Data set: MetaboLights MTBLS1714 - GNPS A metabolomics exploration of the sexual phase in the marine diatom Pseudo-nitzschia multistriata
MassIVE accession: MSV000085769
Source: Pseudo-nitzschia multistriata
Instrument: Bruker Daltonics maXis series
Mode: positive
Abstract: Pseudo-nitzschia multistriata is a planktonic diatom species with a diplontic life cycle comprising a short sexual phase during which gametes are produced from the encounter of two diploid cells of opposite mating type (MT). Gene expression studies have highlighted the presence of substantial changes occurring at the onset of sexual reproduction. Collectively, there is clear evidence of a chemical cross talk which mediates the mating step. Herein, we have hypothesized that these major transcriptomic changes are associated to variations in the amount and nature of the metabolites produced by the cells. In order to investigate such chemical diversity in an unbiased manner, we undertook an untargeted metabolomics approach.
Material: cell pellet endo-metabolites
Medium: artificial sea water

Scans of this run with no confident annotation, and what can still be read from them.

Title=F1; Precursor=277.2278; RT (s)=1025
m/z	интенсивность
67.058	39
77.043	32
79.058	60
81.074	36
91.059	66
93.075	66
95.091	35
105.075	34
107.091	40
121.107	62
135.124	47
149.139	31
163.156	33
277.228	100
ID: No formula scored well. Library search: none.

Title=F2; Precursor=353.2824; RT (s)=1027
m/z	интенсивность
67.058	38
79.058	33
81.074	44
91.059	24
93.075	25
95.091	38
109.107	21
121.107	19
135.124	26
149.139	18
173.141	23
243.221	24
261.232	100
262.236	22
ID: Small ions: 149.139 C5H17N4O+. No formula scored well. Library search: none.

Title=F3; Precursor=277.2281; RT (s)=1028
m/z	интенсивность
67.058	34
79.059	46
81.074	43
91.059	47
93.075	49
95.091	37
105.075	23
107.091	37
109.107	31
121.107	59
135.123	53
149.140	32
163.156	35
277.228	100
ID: No formula scored well. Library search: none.

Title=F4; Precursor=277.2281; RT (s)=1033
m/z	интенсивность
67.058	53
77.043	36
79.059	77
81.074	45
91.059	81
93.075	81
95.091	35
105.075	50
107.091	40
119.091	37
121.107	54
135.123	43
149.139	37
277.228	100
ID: No formula scored well. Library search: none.

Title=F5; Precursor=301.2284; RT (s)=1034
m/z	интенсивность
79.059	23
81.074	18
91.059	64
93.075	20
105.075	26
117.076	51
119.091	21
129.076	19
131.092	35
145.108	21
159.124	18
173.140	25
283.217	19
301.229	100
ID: Losses from the precursor: H2O to 283.217. No formula scored well. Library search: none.

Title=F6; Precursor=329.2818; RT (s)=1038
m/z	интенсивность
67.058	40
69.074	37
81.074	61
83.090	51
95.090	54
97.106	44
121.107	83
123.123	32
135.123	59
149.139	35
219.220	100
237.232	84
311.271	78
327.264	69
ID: Losses from the precursor: H2O to 311.271. No formula scored well. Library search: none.

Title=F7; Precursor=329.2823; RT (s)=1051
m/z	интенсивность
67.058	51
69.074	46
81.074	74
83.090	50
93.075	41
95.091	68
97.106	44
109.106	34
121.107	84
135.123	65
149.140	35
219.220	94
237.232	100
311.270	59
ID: No formula scored well. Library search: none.

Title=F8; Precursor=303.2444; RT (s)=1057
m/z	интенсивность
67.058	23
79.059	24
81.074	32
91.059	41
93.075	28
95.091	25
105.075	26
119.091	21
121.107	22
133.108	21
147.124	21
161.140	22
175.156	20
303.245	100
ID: No formula scored well. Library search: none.

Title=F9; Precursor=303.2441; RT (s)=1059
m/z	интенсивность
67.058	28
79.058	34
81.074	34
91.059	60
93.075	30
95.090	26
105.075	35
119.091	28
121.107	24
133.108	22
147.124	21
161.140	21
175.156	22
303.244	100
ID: No formula scored well. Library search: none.

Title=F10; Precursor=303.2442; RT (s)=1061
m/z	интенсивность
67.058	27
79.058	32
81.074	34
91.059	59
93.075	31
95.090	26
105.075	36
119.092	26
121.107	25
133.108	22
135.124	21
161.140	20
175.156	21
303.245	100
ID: No formula scored well. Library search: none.

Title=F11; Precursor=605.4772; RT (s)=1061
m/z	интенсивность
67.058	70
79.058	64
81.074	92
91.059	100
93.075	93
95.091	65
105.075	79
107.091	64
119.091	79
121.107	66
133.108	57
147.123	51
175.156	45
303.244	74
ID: Possibly a dimer of the ion at 303.244. Small ions: 147.123 C5H15N4O+. No formula scored well. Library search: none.

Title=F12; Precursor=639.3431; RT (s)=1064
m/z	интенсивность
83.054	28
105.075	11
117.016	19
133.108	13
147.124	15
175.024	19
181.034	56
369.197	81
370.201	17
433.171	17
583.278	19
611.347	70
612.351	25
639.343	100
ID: Losses from the precursor: CO to 611.347, C4H8 to 583.278. Small ions: 147.124 C5H15N4O+. Formula candidates: C31H51N4O8S+ (score 0.09, explains 77%). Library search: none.

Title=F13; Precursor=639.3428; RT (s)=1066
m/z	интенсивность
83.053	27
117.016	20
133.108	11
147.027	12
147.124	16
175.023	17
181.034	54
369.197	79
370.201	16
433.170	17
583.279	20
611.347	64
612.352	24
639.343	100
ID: Losses from the precursor: CO to 611.347, C4H8 to 583.279. Small ions: 147.124 C5H15N4O+. No formula scored well. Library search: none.

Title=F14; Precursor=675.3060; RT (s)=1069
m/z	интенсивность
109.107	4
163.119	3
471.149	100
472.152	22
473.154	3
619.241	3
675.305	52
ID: Formula candidates: C37H47N4O4S2+ (score 0.10, explains 92%). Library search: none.

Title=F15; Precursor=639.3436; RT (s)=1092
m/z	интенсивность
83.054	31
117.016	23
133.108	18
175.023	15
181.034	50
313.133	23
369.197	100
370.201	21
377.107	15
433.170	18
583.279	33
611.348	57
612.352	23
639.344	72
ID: Losses from the precursor: CO to 611.348. No formula scored well. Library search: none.
